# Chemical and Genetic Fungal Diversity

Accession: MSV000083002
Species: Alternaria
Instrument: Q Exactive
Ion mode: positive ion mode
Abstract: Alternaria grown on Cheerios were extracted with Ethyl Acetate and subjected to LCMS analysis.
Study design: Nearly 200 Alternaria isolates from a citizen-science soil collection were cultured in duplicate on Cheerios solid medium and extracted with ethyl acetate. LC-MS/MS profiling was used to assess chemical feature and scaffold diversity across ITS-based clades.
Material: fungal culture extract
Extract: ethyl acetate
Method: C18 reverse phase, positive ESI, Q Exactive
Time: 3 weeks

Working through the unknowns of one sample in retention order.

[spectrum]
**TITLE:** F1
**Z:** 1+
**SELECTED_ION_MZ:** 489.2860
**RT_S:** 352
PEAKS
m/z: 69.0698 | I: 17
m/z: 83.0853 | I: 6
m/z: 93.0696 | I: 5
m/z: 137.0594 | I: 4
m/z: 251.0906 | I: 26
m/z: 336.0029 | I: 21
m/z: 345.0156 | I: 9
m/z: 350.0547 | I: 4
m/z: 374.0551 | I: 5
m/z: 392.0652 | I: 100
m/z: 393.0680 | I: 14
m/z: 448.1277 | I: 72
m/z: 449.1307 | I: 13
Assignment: Ion formula probably C28H41O7+. Much of the strong signal is not assigned to this ion.

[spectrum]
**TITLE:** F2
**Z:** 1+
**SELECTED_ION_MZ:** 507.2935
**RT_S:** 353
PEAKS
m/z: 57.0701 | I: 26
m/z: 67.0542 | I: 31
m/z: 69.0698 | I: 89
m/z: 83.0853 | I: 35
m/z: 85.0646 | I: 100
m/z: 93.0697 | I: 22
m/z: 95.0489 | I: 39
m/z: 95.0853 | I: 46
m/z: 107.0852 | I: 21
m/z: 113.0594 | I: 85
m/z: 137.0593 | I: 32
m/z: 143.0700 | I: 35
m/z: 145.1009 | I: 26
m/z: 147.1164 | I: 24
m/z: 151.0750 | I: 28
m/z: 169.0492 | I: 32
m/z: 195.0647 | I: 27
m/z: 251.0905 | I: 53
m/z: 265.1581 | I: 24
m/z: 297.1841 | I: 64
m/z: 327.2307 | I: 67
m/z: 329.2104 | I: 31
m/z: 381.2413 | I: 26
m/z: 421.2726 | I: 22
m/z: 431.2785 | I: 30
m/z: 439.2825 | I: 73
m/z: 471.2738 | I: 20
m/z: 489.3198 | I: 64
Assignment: Ion formula probably C28H43O8+. (p = 0.81).
Peak formulas, by exact mass: m/z 471.2738 C28H39O6+ loss of 2 H2O | m/z 431.2785 C26H39O5+ loss of C2H4O3 | m/z 381.2413 C25H33O3+ | m/z 329.2104 C21H29O3+ | m/z 327.2307 C22H31O2+ | m/z 297.1841 C20H25O2+ | m/z 265.1581 C19H21O+ | m/z 251.0905 C13H15O5+ | m/z 195.0647 C10H11O4+ | m/z 169.0492 C8H9O4+ | m/z 151.0750 C9H11O2+ | m/z 147.1164 C11H15+ | m/z 145.1009 C11H13+ | m/z 143.0700 C7H11O3+ | m/z 137.0593 C8H9O2+ | m/z 113.0594 C6H9O2+ | m/z 107.0852 C8H11+ | m/z 95.0853 C7H11+ | m/z 95.0489 C6H7O+ | m/z 93.0697 C7H9+ | m/z 85.0646 C5H9O+ | m/z 83.0853 C6H11+ | m/z 69.0698 C5H9+ | m/z 67.0542 C5H7+ | m/z 57.0701 C4H9+

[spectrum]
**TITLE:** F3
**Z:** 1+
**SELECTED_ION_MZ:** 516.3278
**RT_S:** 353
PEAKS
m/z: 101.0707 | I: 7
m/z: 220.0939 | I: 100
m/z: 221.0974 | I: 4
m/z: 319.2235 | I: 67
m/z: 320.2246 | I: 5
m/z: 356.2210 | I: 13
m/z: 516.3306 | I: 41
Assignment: Likely formula C28H47NO6 ([M+Na]+, ion C28H47NNaO6+). (p = 0.78).
Peak formulas, by exact mass: m/z 516.3306 precursor | m/z 319.2235 C18H32NaO3+ | m/z 220.0939 C10H15NNaO3+

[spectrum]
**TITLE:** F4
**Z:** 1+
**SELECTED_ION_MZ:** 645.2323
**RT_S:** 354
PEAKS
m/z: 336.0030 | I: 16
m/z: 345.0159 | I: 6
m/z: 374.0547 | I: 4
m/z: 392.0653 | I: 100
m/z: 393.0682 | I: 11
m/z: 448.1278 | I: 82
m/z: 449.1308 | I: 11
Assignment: Ion formula probably C33H39O13+. What was isolated is the M+2 isotope of that ion.

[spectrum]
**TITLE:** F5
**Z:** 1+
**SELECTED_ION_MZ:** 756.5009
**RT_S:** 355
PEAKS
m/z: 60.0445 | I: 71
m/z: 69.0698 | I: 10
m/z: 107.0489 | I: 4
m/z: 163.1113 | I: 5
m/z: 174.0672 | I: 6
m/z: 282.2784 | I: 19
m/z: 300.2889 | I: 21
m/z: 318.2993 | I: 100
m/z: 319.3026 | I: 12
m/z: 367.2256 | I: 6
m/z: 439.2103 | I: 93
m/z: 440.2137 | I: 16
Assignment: By mass alone: 163.1113 C11H15O+, 69.0698 C5H9+, 60.0445 C2H6NO+. Formula: undetermined. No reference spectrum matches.

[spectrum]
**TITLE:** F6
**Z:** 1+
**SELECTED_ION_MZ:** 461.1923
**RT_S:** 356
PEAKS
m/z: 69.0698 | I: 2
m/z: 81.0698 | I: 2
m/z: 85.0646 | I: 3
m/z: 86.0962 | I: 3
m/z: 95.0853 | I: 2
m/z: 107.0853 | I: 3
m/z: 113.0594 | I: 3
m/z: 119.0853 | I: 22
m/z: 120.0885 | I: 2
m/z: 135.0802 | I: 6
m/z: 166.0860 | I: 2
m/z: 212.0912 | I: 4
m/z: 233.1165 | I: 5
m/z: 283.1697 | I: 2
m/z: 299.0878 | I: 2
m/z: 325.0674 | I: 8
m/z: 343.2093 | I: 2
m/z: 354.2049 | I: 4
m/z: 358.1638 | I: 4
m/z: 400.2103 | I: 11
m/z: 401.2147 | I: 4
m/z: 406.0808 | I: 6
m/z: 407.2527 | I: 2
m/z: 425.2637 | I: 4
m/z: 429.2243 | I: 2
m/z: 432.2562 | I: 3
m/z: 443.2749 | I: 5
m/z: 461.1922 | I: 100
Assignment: By mass alone: 135.0802 C9H11O+, 119.0853 C9H11+, 113.0594 C6H9O2+, 107.0853 C8H11+, 95.0853 C7H11+, 86.0962 C5H12N+, 85.0646 C5H9O+, 81.0698 C6H9+, 69.0698 C5H9+. Formula: undetermined. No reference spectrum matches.

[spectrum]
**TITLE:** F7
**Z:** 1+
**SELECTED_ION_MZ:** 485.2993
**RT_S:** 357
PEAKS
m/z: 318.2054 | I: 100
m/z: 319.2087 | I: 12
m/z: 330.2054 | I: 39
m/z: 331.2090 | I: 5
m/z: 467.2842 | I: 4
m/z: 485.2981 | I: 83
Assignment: Likely formula C28H40N2O5 ([M+H]+, ion C28H41N2O5+). (p = 0.77).
Peak formulas, by exact mass: m/z 485.2981 precursor | m/z 330.2054 C20H28NO3+ | m/z 318.2054 C19H28NO3+
Structure candidates for C28H40N2O5 [M+H]+, most likely first: CCC1CN2CCc3cc(OC)c(OC)c(O)c3C2CC1CC1NCCC2CC(=O)C(OC)=CC21 (in silico), p=8% | CCC1CN2CCc3c(cc(OC)c(OC)c3O)C2CC1CC1NCCC2CC(=O)C(OC)=CC21 (in silico), p=6% | other, p=86%

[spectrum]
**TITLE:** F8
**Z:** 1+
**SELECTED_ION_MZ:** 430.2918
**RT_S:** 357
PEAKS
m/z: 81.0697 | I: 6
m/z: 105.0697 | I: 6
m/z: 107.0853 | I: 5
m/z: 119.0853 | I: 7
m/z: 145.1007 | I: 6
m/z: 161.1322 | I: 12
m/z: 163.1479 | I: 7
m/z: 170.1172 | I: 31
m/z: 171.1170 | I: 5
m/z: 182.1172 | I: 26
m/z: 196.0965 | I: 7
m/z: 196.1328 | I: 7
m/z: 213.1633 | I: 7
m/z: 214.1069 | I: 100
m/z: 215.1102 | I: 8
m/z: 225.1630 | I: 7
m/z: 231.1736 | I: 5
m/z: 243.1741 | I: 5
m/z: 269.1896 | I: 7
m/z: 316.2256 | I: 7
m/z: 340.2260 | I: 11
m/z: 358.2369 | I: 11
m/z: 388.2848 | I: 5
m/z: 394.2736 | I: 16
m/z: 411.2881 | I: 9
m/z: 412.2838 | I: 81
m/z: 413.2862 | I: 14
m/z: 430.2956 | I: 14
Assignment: [M+H]+ of C26H39NO4, probably CCC(C)c1c(O)c(C(=O)C2C3C(C)CC(C)CC3C=CC2C2(C)OC2C)c(O)n1C. (p = 0.74).
Peak formulas, by exact mass: m/z 430.2956 precursor | m/z 412.2838 C26H38NO3+ loss of H2O | m/z 394.2736 C26H36NO2+ loss of 2 H2O | m/z 388.2848 C24H38NO3+ loss of C2H2O | m/z 358.2369 C22H32NO3+ from *C1C=CC2CC(C)CC(C)C2C1C(=O)c1c(O)c(C(C)CC)n(C)c1O | m/z 340.2260 C22H30NO2+ loss of C4H10O2 | m/z 316.2256 C20H30NO2+ | m/z 269.1896 C19H25O+ | m/z 243.1741 C17H23O+ | m/z 231.1736 C16H23O+ | m/z 225.1630 C17H21+ | m/z 214.1069 C10H16NO4+ | m/z 213.1633 C16H21+ | m/z 196.1328 C11H18NO2+ | m/z 196.0965 C10H14NO3+ from *C(=O)c1c(O)c(C(C)CC)n(C)c1O | m/z 182.1172 C10H16NO2+ | m/z 171.1170 C13H15+ | m/z 170.1172 C9H16NO2+ from *c1c(O)c(C(C)CC)n(C)c1O | m/z 163.1479 C12H19+ | m/z 161.1322 C12H17+ | m/z 145.1007 C11H13+ | m/z 119.0853 C9H11+ | m/z 107.0853 C8H11+ | m/z 105.0697 C8H9+ | m/z 81.0697 C6H9+
Structure candidates for C26H39NO4 [M+H]+, most likely first: CCC(C)c1c(O)c(C(=O)C2C3C(C)CC(C)CC3C=CC2C2(C)OC2C)c(O)n1C, p=74% | C=C(C(C)O)C1C=CC2CC(C)CC(C)C2C1C(O)=C1C(=O)C(C(C)CC)N(C)C1=O, p=8% | CC1=CC2CC(C)CC(C)C2C(C(=O)C2=C(O)C(C(C)C)N(C)C2=O)C1C1(C)OC1C, p=3% | other, p=15%
